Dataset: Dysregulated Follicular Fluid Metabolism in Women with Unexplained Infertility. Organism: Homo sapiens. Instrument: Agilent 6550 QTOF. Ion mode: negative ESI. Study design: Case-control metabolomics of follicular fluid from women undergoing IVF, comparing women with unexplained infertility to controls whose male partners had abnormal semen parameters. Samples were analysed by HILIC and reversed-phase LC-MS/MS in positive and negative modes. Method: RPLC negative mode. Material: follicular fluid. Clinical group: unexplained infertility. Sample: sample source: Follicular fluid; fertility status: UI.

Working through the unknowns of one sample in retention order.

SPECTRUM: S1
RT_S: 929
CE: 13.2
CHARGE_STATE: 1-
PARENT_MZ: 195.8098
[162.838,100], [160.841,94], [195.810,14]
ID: Likely inorganic or metal-containing ion.

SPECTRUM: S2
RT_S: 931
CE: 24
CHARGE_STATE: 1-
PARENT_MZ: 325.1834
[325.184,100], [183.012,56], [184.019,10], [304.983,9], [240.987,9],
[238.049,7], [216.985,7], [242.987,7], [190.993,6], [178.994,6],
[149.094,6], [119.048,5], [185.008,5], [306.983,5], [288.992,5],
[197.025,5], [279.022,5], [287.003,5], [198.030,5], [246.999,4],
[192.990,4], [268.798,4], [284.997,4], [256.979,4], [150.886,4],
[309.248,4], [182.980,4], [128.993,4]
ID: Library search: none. Tentative formulas, best first: C18H29O3S- (score 0.09, explains 20%).

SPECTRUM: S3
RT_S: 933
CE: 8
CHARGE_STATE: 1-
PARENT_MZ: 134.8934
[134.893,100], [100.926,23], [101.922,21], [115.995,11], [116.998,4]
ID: Likely inorganic or metal-containing ion. This scan alone may not settle the call.

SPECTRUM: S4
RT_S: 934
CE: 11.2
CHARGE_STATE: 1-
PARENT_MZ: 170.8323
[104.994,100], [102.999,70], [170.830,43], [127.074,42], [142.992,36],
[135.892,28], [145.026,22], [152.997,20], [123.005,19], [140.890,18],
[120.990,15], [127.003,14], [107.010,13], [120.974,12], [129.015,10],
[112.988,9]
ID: Likely inorganic or metal-containing ion. This scan alone may not settle the call.

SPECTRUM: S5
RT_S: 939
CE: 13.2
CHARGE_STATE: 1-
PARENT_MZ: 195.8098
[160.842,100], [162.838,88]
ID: Likely inorganic or metal-containing ion.

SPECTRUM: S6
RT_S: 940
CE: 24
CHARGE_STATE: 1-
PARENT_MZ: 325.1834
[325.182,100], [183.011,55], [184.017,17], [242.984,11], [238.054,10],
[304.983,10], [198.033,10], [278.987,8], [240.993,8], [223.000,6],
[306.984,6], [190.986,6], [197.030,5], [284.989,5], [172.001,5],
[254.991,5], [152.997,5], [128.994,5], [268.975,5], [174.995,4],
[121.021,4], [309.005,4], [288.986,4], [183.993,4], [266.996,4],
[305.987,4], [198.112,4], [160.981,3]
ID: Tentative composition C18H29O3S-. This scan alone may not settle the call.

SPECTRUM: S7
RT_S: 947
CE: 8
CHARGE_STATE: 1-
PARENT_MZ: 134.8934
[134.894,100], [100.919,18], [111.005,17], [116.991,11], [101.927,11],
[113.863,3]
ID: Likely inorganic or metal-containing ion. This scan alone may not settle the call.

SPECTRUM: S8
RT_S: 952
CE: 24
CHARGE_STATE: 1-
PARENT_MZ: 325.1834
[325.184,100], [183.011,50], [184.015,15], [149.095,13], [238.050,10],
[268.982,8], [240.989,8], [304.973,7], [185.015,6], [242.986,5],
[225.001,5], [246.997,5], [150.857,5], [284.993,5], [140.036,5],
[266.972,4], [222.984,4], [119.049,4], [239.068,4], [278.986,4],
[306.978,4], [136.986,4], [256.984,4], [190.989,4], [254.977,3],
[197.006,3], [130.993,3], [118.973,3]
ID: Likely formula C18H30O3S ([M-H]-, ion C18H29O3S-). This scan alone may not settle the call.
Possible structures for C18H30O3S [M-H]- (probability): 2-dodecylbenzenesulfonic acid, CCCCCCCCCCCCc1ccccc1S(=O)(=O)O (0.16) | 4-dodecan-3-ylbenzenesulfonic acid, CCCCCCCCCC(CC)c1ccc(S(=O)(=O)O)cc1 (0.09) | Dodecylbenzenesulfonic acid, CCCCCCCCCCCCc1ccc(S(=O)(=O)O)cc1 (0.08) | none of these (0.67)

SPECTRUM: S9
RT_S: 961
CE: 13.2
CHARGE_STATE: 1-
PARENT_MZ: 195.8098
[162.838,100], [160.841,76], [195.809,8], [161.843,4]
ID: Likely inorganic or metal-containing ion.

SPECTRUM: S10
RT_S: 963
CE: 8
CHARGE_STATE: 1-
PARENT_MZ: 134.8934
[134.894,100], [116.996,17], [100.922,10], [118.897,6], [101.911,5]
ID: Likely inorganic or metal-containing ion. This scan alone may not settle the call.

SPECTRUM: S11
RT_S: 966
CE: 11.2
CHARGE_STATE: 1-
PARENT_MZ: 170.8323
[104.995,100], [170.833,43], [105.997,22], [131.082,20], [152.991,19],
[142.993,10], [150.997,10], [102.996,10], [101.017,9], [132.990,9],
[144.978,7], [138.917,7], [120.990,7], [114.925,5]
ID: Likely inorganic or metal-containing ion. This scan alone may not settle the call.

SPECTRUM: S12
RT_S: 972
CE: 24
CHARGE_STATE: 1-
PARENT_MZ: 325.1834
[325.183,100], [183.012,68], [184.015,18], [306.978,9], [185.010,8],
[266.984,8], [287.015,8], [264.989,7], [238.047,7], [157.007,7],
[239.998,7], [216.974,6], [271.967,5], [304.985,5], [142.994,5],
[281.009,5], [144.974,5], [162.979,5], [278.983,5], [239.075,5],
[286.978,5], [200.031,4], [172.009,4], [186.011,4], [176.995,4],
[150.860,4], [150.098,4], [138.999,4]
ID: The ion is C18H29O3S-. This scan alone may not settle the call.

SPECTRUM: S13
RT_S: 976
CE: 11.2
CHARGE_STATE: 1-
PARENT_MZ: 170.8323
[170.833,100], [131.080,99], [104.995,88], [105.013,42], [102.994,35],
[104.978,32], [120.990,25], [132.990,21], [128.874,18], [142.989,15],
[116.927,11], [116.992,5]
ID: Likely inorganic or metal-containing ion. This scan alone may not settle the call.

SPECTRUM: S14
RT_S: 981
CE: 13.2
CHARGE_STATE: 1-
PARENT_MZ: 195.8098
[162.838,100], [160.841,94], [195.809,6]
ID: Likely inorganic or metal-containing ion.

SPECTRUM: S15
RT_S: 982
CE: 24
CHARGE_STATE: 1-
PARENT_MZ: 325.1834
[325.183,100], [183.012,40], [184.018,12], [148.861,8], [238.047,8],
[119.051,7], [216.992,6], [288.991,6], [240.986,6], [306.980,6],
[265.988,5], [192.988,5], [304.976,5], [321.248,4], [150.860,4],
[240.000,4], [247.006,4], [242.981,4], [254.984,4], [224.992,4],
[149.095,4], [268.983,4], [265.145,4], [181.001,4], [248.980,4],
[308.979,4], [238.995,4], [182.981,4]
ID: The ion is C18H29O3S-. This scan alone may not settle the call.

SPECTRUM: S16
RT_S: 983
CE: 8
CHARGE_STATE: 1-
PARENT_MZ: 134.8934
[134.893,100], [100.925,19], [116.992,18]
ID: Likely inorganic or metal-containing ion. This scan alone may not settle the call.

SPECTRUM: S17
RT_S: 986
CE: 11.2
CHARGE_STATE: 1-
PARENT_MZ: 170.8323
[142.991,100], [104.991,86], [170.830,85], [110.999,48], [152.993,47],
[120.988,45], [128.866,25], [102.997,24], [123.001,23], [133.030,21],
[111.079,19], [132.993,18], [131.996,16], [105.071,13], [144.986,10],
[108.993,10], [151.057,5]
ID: Likely inorganic or metal-containing ion. This scan alone may not settle the call.

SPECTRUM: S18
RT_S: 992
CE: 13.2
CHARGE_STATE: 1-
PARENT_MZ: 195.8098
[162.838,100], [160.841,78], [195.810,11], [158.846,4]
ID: Likely inorganic or metal-containing ion.

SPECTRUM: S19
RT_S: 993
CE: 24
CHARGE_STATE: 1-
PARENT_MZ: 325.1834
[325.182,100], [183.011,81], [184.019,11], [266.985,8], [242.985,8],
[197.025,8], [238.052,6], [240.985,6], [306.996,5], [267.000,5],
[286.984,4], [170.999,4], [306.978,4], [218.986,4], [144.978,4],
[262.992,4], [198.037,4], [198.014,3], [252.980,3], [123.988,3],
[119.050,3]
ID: Main product ions: 183.011 C8H7O3S-, 119.050 C8H7O-. Likely formula C18H30O3S ([M-H]-, ion C18H29O3S-).
Possible structures for C18H30O3S [M-H]- (probability): Dodecylbenzenesulfonic acid, CCCCCCCCCCCCc1ccc(S(=O)(=O)O)cc1 (0.21) | 4-dodecan-3-ylbenzenesulfonic acid, CCCCCCCCCC(CC)c1ccc(S(=O)(=O)O)cc1 (0.05) | none of these (0.74)
